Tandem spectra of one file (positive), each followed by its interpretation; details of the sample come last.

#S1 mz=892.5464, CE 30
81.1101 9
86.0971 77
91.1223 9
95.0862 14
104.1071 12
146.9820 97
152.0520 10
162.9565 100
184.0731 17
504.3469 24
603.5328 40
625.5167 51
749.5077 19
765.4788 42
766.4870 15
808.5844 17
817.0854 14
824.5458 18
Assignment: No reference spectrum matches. No formula scored well. Observed at 2104 s.

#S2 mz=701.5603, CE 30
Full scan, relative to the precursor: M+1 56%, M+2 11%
63.6537 3
79.8857 3
86.0971 9 C5H12N+
91.5940 6
184.0737 100 C5H15NO4P+
207.3182 3
Assignment: Likely the lipid SM 34:2;O2 (C39H77N2O6P, [M+H]+). Confidence 0.74. Observed at 1857 s.

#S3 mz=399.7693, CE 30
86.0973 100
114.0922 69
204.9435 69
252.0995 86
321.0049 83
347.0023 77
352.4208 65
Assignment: Reads as multiply charged ion. Another ion of the same compound would help confirm this. Confidence 0.90. Observed at 2087 s.

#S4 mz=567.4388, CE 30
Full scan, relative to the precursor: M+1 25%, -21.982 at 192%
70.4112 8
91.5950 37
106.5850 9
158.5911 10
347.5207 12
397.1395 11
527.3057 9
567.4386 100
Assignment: Ion formula C35H60NaO4+; adduct and structure open. Another ion of the same compound would help confirm this. Observed at 2015 s.

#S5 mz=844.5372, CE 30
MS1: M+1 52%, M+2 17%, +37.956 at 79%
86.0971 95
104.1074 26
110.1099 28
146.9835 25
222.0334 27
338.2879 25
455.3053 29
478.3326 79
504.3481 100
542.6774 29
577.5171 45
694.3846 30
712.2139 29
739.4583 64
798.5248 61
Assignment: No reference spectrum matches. No formula scored well. Observed at 2085 s.

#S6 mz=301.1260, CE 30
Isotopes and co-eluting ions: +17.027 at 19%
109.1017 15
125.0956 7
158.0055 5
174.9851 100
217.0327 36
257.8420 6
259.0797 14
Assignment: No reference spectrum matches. Ranked ion formulas (unconfirmed): C12H22NaO7+ (score 0.32, explains 76%); C18H21O2S+ (score 0.26, explains 76%). Mass differences fit C3H6 to 259.0797. Observed at 1946 s.

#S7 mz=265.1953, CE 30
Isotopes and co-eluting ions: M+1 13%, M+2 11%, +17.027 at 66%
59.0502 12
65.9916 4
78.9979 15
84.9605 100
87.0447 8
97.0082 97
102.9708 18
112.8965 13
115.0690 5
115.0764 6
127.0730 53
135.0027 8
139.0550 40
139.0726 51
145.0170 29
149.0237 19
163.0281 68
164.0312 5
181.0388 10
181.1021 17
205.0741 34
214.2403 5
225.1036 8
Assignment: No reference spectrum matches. No formula scored well. Observed at 1833 s.

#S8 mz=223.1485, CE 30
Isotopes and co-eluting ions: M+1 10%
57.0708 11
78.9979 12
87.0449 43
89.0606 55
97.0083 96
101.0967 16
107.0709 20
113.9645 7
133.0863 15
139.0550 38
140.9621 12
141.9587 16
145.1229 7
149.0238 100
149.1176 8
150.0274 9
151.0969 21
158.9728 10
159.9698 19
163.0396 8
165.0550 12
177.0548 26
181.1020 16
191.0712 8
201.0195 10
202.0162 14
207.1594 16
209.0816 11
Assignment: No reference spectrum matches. No formula scored well. Mass differences fit C3H6 to 181.1020. Observed at 1910 s.

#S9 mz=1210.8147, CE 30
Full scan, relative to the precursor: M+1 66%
159.1045 4
192.0192 4
196.0956 4
203.1074 6 C13H15O2+
259.1695 100 C17H23O2+
260.1731 11
465.3808 4
497.0661 5
523.8564 4
561.4088 4
666.9254 4
767.9731 4
Assignment: Best ion formula, uncertain: C61H109N11NaO12+. Confidence 0.51. Observed at 1918 s.

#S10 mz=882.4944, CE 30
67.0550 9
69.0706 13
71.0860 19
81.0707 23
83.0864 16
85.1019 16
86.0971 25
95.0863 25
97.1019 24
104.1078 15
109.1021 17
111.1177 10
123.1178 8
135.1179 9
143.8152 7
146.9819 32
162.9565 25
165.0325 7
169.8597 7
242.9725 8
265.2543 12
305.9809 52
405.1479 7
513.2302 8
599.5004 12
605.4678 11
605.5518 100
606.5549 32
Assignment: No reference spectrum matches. No formula scored well. The spectrum may be mixed. Observed at 2085 s.

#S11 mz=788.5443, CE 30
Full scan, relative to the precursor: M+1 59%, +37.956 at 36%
69.0706 26 C5H9+
81.0707 60 C6H9+
95.0862 37 C7H11+
97.1017 32 C7H13+
109.1019 26 C8H13+
123.1173 41 C9H15+
184.0753 26 C12H10NO+
190.8163 24
392.9707 22
603.5322 100
604.5374 30
Assignment: Ion formula C42H79NO10P+; adduct and structure open. Confidence 1.00. Observed at 2052 s.

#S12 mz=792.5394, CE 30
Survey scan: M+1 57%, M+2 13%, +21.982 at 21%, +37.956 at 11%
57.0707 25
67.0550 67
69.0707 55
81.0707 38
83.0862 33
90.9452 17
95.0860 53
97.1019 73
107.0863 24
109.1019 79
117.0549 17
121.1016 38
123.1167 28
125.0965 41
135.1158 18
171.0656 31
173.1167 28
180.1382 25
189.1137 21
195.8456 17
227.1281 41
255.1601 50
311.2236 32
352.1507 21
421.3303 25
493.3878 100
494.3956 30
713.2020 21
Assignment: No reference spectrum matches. No formula scored well. Observed at 1942 s.

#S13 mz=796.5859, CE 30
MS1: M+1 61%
100.1127 22 C6H14N+
109.9253 5
198.0893 100 C6H17NO4P+
199.0923 7
222.2834 5
552.8392 6
723.7932 7
Assignment: Best ion formula, uncertain: C45H83NO8P+. Likely class: Glycerophospholipids. Confidence 0.72. Observed at 1926 s.

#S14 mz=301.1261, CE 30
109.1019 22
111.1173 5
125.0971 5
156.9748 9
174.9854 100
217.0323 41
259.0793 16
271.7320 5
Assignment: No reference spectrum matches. Ranked ion formulas (unconfirmed): C12H22NaO7+ (score 0.32, explains 87%); C18H21O2S+ (score 0.17, explains 78%). Mass differences fit C3H6 to 259.0793. Observed at 2064 s.

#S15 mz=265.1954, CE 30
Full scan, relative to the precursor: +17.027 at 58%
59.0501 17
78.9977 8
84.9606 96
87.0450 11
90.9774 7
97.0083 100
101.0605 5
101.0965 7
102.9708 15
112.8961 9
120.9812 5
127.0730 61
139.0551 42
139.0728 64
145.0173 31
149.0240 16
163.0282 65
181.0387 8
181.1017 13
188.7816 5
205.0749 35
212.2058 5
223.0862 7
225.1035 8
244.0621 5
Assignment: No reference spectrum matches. No formula scored well. Observed at 1944 s.

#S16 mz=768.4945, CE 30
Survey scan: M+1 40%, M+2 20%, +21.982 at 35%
137.1323 18 C10H17+
179.9830 39 C2H8KNO4P+
184.0743 100
227.9369 22
Assignment: Best ion formula, uncertain: C40H76KNO8P+. Observed at 2072 s.

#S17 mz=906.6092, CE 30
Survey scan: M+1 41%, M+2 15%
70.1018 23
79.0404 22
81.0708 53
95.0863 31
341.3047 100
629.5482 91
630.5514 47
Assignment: Ion formula C47H89NO13P+; adduct and structure open. Observed at 2044 s.

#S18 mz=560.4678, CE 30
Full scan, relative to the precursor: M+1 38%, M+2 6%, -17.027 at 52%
57.0709 35 C4H9+
67.0550 28 C5H7+
69.0708 24 C5H9+
71.0865 37 C5H11+
81.0707 92 C6H9+
83.0865 43 C6H11+
93.0707 36 C7H9+
95.0864 38 C7H11+
105.0706 50 C8H9+
107.0863 27 C8H11+
109.1020 25 C8H13+
119.0860 20 C9H11+
123.1173 26 C9H15+
129.0703 23 C10H9+
131.0859 28 C10H11+
133.1019 17 C10H13+
143.0861 71 C11H11+
145.1015 31 C11H13+
147.1174 29 C11H15+
157.1015 44 C12H13+
159.1170 43 C12H15+
161.1329 20 C12H17+
171.1172 77 C13H15+
173.1331 27 C13H17+
185.1331 87 C14H17+
199.1480 36 C15H19+
241.1951 100 C18H25+
285.2430 73 C17H33O3+
Assignment: Best ion formula, uncertain: C35H62NO4+. Confidence 0.58. Observed at 1982 s.

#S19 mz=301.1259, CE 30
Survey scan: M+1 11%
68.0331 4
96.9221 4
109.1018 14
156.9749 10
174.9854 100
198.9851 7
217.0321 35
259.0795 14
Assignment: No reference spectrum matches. Ranked ion formulas (unconfirmed): C12H22NaO7+ (score 0.67, explains 80%); C18H21O2S+ (score 0.11, explains 71%). The first would be C12H22O7 as [M+Na]+. Under C12H22NaO7+: peaks explained: 259.0795 C9H16NaO7+, 217.0321 C6H10NaO7+, 174.9854 C3H4NaO7+, 156.9749 C3H2NaO6+, 109.1018 C8H13+. Mass differences fit C3H6 to 259.0795. Observed at 1818 s.

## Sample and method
Species named by the depositors: Reticulitermes speratus
MS platform: Q Exactive
Sample metadata: organism: Reticulitermes speratus; isolate: SMC_MT548; tissue: Soldier midgut content
